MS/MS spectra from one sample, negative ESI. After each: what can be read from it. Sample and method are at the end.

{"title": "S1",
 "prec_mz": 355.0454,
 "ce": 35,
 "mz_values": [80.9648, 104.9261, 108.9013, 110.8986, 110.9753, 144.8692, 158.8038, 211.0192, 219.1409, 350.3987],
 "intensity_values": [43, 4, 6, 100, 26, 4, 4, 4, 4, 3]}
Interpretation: Reads as inorganic or metal-containing ion. RT 2.5 min.

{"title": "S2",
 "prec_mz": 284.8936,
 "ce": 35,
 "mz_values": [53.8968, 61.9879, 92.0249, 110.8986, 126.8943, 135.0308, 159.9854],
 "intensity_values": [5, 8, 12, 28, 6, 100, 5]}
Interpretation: Formula: undetermined. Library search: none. RT 2.7 min.

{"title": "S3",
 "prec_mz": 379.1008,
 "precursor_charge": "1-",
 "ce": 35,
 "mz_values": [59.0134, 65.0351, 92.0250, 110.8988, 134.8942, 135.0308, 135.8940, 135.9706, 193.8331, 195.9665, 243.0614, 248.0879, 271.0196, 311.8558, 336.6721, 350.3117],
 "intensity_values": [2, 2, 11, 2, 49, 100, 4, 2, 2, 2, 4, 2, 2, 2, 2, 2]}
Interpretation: Formula: undetermined. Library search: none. RT 2.7 min.

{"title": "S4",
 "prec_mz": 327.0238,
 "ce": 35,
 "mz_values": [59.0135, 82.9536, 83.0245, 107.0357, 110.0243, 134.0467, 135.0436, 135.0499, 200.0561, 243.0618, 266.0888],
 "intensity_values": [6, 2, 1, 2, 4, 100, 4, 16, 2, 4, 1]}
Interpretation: Formula: undetermined. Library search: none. The spectrum may be mixed. RT 2.8 min.

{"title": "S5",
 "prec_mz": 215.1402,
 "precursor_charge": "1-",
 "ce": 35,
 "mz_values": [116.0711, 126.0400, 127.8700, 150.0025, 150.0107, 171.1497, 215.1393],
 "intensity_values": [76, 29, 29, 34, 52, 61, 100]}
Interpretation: [M-H]- of C10H20N2O3; a weak lead is Valylvaline, CC(C)C(N)C(=O)NC(C(=O)O)C(C)C or something close to it. RT 2.8 min.

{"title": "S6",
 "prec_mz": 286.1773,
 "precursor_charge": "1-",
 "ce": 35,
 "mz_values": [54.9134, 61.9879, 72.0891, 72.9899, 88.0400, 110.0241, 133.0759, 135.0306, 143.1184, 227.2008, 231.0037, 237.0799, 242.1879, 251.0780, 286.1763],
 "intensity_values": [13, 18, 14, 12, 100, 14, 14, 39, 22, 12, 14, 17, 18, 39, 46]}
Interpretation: Best ion formula, uncertain: C13H24N3O4-. RT 2.8 min.

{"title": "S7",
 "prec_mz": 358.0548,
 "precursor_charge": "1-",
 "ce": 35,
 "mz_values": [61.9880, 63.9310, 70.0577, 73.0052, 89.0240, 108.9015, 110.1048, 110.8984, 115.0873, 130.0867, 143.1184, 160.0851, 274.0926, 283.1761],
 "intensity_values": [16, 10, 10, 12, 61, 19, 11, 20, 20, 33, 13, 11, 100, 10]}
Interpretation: Formula: undetermined. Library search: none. RT 2.9 min.

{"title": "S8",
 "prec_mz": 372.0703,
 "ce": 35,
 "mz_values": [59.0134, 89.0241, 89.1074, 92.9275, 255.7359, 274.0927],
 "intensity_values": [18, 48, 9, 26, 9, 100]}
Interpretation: Precursor loses H3PO4 to 274.0927. Formula candidates: C11H19NO11P- 0.87. Top candidate: [M-H]- of C11H20NO11P. If C11H19NO11P-: peaks explained: 274.0927 C11H16NO7-, 89.0241 C3H5O3-, 59.0134 C2H3O2-. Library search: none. RT 2.9 min.

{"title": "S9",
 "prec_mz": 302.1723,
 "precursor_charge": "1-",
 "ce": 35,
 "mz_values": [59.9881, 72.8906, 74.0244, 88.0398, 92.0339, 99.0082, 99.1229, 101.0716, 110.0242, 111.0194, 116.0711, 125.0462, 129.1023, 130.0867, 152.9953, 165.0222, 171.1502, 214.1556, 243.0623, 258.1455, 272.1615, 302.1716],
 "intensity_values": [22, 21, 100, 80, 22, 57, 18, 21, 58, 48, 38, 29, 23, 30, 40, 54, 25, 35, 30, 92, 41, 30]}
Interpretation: Best ion formula, uncertain: C13H24N3O5-. The spectrum may be mixed. RT 3.0 min.
Peak formulas, by exact mass: 302.1716: C13H24N3O5- (precursor); 272.1615: C12H22N3O4- (CH2O lost); 258.1455: C11H20N3O4- (C2H4O lost); 214.1556: C10H20N3O2- (C3H4O3 lost); 171.1502: C9H19N2O- (C4H5NO4 lost); 130.0867: C6H12NO2- (C7H12N2O3 lost); 129.1023: C6H13N2O- (C7H11NO4 lost); 116.0711: C5H10NO2- (C8H14N2O3 lost); 111.0194: C4H3N2O2- (C9H21NO3 lost); 110.0242: C5H4NO2- (C8H20N2O3 lost); 101.0716: C4H9N2O-; 99.0082: C4H3O3-; 88.0398: C3H6NO2-; 74.0244: C2H4NO2-
Possible structures for C13H25N3O5 [M-H]- (probability): Leu-Thr-Ala, CC(C)CC(N)C(=O)NC(C(=O)NC(C)C(=O)O)C(C)O: 14%; Ile-Thr-Ala, CCC(C)C(N)C(=O)NC(C(=O)NC(C)C(=O)O)C(C)O: 8%; Ala-Thr-Leu, CC(C)CC(NC(=O)C(NC(=O)C(C)N)C(C)O)C(=O)O: 5%; Thr-Ile-Ala, CCC(C)C(NC(=O)C(N)C(C)O)C(=O)NC(C)C(=O)O: 4%; Thr-Ala-Leu, CC(C)CC(NC(=O)C(C)NC(=O)C(N)C(C)O)C(=O)O: 3%; other: 66%

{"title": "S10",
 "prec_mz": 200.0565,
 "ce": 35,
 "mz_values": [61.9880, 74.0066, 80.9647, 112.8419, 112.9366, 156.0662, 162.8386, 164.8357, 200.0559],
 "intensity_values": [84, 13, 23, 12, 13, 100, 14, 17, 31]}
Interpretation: Best ion formula, uncertain: C8H10NO5-. RT 3.0 min.
Peak formulas, by exact mass: 200.0559: C8H10NO5- (precursor); 156.0662: C7H10NO3- (CO2 lost)

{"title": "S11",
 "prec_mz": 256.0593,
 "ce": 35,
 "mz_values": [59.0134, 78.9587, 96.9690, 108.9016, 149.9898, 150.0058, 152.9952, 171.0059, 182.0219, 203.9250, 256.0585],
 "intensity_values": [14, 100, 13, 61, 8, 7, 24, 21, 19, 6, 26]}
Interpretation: Best ion formula, uncertain: C7H15NO7P-. RT 3.1 min.
Peak formulas, by exact mass: 256.0585: C7H15NO7P- (precursor); 182.0219: C4H9NO5P- (C3H6O2 lost); 171.0059: C3H8O6P- (C4H7NO lost); 152.9952: C3H6O5P- (C4H9NO2 lost); 96.9690: H2O4P- (C7H13NO3 lost); 78.9587: O3P- (C7H15NO4 lost); 59.0134: C2H3O2- (C5H12NO5P lost)

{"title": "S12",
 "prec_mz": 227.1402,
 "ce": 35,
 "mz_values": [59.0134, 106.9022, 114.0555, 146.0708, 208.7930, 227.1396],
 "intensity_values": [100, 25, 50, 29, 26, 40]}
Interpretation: Ion C11H19N2O3-, likely [M-H]- of C11H20N2O3; structure open. The spectrum may be mixed. RT 3.2 min.
Peak formulas, by exact mass: 227.1396: C11H19N2O3- (precursor); 114.0555: C5H8NO2- (C6H11NO lost); 59.0134: C2H3O2- (C9H16N2O lost)
Possible structures for C11H20N2O3 [M-H]- (probability): CC1(O)CC2(C)N(O)C3CCCCC3N2O1: 6%; Leucylproline, CC(C)CC(N)C(=O)N1CCCC1C(=O)O: 4%; H-Ile-Pro-OH, CCC(C)C(N)C(=O)N1CCCC1C(=O)O: 3%; other: 87%

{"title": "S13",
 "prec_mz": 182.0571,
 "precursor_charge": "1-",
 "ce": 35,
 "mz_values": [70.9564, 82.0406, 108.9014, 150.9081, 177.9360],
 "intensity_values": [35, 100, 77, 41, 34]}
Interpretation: Ion C7H8N3O3-, likely [M-H]- of C7H9N3O3; structure open. Much of the strong signal is not assigned to this ion. RT 3.2 min.

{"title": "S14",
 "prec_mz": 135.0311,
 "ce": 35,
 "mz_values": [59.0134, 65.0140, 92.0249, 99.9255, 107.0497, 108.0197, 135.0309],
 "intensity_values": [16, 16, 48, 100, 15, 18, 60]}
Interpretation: Best ion formula, uncertain: C5H3N4O-. A better scan would help confirm this. The spectrum may be mixed. RT 3.6 min.

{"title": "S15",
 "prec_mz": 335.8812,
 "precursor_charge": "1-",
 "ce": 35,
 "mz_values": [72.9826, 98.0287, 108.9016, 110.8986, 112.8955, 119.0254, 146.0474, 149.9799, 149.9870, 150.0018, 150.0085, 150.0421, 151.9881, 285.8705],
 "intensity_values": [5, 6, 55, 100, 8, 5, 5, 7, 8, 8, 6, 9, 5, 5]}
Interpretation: Reads as inorganic or metal-containing ion. RT 3.9 min.

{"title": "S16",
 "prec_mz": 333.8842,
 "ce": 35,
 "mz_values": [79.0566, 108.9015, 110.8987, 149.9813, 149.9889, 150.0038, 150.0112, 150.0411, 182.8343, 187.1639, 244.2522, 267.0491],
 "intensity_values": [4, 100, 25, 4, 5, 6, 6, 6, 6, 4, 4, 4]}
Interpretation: Reads as inorganic or metal-containing ion. RT 3.9 min.

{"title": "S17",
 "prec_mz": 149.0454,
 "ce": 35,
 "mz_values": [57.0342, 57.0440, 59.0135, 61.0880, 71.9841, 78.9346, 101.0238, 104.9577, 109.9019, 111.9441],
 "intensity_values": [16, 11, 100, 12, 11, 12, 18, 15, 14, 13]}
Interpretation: Ion C5H9O5-, likely [M-H]- of C5H10O5; structure open. RT 4.0 min.
Peak formulas, by exact mass: 101.0238: C4H5O3- (CH4O2 lost); 59.0135: C2H3O2- (C3H6O3 lost); 57.0342: C3H5O- (C2H4O4 lost)
Possible structures for C5H10O5 [M-H]- (probability): 2-deoxy-ribonic acid, O=C(O)CC(O)C(O)CO: 16%; 2-methyl-2,3,3,4-tetrahydroxytetrahydrofuran, CC1(O)OCC(O)C1(O)O: 10%; Apiose, OCC1(O)COC(O)C1O: 10%; other: 64%

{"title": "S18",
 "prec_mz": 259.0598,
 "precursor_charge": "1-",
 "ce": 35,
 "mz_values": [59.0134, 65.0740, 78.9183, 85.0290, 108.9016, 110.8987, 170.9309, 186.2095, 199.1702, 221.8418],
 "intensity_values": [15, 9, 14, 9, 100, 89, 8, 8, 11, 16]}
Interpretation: Reads as inorganic or metal-containing ion. RT 4.6 min.

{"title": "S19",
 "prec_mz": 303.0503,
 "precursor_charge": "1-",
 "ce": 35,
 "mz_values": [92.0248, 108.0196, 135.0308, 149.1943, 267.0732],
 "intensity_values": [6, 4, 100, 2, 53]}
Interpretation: Likely Inosine, O=c1nc[nH]c2c1ncn2C1OC(CO)C(O)C1O (C10H12N4O5, [M+Cl]-). RT 4.6 min.
Peak formulas, by exact mass: 267.0732: C10H11N4O5- (HCl lost); 135.0308: C5H3N4O- (C5H9ClO4 lost); 92.0248: C4H2N3-
Possible structures for C10H12N4O5 [M+Cl]- (probability): Inosine, O=c1nc[nH]c2c1ncn2C1OC(CO)C(O)C1O: 78%; other: 22%

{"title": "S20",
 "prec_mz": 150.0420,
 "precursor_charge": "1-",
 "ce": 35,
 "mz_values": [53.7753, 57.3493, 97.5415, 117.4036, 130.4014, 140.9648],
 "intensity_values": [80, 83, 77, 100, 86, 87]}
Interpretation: Composition C5H4N5O-; not identified further. Possibly formed in the source. Much of the strong signal is not assigned to this ion. RT 4.8 min.

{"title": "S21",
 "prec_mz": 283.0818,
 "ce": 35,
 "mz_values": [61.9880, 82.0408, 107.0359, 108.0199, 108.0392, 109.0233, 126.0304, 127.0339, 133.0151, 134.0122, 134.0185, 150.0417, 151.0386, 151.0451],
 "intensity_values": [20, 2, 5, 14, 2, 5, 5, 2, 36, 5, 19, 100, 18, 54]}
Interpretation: Formula: undetermined. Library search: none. The spectrum may be mixed. RT 4.9 min.

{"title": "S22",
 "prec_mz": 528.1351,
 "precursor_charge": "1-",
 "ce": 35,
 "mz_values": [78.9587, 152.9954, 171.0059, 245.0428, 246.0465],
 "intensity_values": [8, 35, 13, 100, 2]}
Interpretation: Ion C16H27N5O13P-, likely [M-H]- of C16H28N5O13P; structure open. RT 5.0 min.
Peak formulas, by exact mass: 171.0059: C3H8O6P-; 152.9954: C3H6O5P-; 78.9587: O3P-
Possible structures for C16H28N5O13P [M-H]- (probability): Nc1nc2c(c(=O)[nH]1)N(OP(=O)(OCC(O)CO)OCC(O)CO)CN2C1OC(CO)C(O)C1O (in silico): 12%; Nc1nc2c(ncn2C(CO)OC(OP(=O)(OCC(O)CO)OCC(O)CO)C(O)CO)c(=O)[nH]1 (in silico): 3%; other: 85%

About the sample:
Sample origin: Vibrio cholerae
Mass spectrometer: Thermo Fusion Orbitrap
Method: hilic neg
Material: bacterial cells
Strain: N16961 background
Dataset: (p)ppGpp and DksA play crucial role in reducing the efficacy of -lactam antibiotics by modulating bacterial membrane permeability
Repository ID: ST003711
